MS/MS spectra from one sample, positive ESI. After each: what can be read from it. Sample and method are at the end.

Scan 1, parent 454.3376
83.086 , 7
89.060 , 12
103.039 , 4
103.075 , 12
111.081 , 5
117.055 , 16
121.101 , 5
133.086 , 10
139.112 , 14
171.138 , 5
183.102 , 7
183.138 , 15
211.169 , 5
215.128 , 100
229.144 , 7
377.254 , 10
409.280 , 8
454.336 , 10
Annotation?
C22H48NO8+; most likely C22H44O8 as [M+NH4]+. No structure assigned. Estimated probability 0.75. RT 8.2 min.
Peak assignments: 454.336 C22H48NO8+ (precursor); 409.280 C20H41O8+ loss of C2H7N; 377.254 C19H37O7+ loss of C3H11NO; 229.144 C12H21O4+; 215.128 C11H19O4+; 211.169 C13H23O2+; 183.138 C11H19O2+; 183.102 C10H15O3+; 171.138 C10H19O2+; 139.112 C9H15O+; 121.101 C9H13+; 117.055 C5H9O3+; 111.081 C7H11O+; 103.075 C5H11O2+; 103.039 C4H7O3+; 89.060 C4H9O2+; 83.086 C6H11+

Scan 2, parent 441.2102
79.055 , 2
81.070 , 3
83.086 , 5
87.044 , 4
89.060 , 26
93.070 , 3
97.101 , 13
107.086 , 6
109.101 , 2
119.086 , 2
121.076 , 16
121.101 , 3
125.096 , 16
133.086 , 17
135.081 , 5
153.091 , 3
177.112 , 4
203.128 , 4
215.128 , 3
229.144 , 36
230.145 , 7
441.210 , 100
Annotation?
Tentative composition C20H34NaO9+. RT 8.3 min.
Peak assignments: 441.210 C20H34NaO9+ (precursor); 229.144 C12H21O4+; 215.128 C11H19O4+; 203.128 C10H19O4+; 177.112 C8H17O4+; 153.091 C9H13O2+; 135.081 C9H11O+; 125.096 C8H13O+; 121.101 C9H13+; 119.086 C9H11+; 109.101 C8H13+; 107.086 C8H11+; 97.101 C7H13+; 93.070 C7H9+; 89.060 C4H9O2+; 87.044 C4H7O2+; 83.086 C6H11+; 81.070 C6H9+; 79.055 C6H7+

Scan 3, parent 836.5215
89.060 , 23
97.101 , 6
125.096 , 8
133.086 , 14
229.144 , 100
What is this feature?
C38H78NO18+; most likely C38H74O18 as [M+NH4]+. No structure assigned. Estimated probability 0.80. RT 8.2 min.
Peak assignments: 229.144 C12H21O4+; 125.096 C8H13O+; 97.101 C7H13+; 89.060 C4H9O2+
Possible structures for C38H74O18 [M+NH4]+ (probability): COC(=O)CCCCCCCC(=O)OCCOCCOCCOCCOCCOCCOCCOCCOCCOCCOCCOCCOCCOCCO (in silico) 14%; O=C(O)CCCCCCCCC(=O)OCCOCCOCCOCCOCCOCCOCCOCCOCCOCCOCCOCCOCCOCCO (in silico) 4%; not listed 82%

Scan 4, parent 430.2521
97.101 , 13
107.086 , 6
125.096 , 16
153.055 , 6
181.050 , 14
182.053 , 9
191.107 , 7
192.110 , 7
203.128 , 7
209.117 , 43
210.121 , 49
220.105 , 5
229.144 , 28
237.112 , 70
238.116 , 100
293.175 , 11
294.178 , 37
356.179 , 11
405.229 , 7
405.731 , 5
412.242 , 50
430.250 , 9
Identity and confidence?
The ion is C22H37O8+. What was isolated is the M+1 isotope of that ion. RT 8.2 min.

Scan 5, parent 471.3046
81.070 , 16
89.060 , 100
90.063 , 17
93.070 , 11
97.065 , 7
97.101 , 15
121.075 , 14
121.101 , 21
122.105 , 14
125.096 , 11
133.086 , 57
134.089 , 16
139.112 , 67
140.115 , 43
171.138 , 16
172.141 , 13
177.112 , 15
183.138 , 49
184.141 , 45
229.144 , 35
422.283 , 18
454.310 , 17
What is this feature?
Low-mass fragments fit 171.138 C10H19O2+, 139.112 C9H15O+, 125.096 C8H13O+, 121.101 C9H13+, 97.101 C7H13+, 97.065 C6H9O+, 93.070 C7H9+, 89.060 C4H9O2+, 81.070 C6H9+. RT 8.3 min.

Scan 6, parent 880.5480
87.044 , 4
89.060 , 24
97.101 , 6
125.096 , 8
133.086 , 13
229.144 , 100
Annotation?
C40H82NO19+; most likely C40H78O19 as [M+NH4]+. No structure assigned. Estimated probability 0.79. RT 8.3 min.
Peak assignments: 229.144 C12H21O4+; 125.096 C8H13O+; 97.101 C7H13+; 89.060 C4H9O2+; 87.044 C4H7O2+
Possible structures for C40H78O19 [M+NH4]+ (probability): COC(=O)CCCCCCCC(=O)OCCOCCOCCOCCOCCOCCOCCOCCOCCOCCOCCOCCOCCOCCOCCO (in silico) 12%; O=C(O)CCCCCCCCC(=O)OCCOCCOCCOCCOCCOCCOCCOCCOCCOCCOCCOCCOCCOCCOCCO (in silico) 3%; not listed 85%

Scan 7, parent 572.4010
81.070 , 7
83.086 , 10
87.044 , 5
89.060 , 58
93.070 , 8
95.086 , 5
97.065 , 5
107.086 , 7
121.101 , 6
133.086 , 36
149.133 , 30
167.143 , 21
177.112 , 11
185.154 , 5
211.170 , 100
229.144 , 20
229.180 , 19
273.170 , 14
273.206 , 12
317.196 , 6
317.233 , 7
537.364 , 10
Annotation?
C27H58NO11+; most likely C27H54O11 as [M+NH4]+. No structure assigned. A better scan would help confirm this. Estimated probability 0.87. RT 8.2 min.
Peak assignments: 537.364 C27H53O10+ loss of H2O + NH3; 273.206 C15H29O4+; 273.170 C14H25O5+; 229.180 C13H25O3+; 229.144 C12H21O4+; 211.170 C13H23O2+; 185.154 C11H21O2+; 177.112 C8H17O4+; 167.143 C11H19O+; 149.133 C11H17+; 121.101 C9H13+; 107.086 C8H11+; 97.065 C6H9O+; 95.086 C7H11+; 93.070 C7H9+; 89.060 C4H9O2+; 87.044 C4H7O2+; 83.086 C6H11+; 81.070 C6H9+

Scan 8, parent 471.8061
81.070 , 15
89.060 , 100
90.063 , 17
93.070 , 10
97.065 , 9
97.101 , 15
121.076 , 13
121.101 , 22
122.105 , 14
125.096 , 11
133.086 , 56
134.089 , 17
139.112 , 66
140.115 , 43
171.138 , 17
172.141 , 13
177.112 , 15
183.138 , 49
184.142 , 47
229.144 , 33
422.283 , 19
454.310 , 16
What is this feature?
Low-mass fragments fit 171.138 C10H19O2+, 139.112 C9H15O+, 125.096 C8H13O+, 121.101 C9H13+, 97.101 C7H13+, 97.065 C6H9O+, 93.070 C7H9+, 89.060 C4H9O2+, 81.070 C6H9+. RT 8.3 min.

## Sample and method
Source given for the study: environmental samples
Acquired on: Q Exactive
Study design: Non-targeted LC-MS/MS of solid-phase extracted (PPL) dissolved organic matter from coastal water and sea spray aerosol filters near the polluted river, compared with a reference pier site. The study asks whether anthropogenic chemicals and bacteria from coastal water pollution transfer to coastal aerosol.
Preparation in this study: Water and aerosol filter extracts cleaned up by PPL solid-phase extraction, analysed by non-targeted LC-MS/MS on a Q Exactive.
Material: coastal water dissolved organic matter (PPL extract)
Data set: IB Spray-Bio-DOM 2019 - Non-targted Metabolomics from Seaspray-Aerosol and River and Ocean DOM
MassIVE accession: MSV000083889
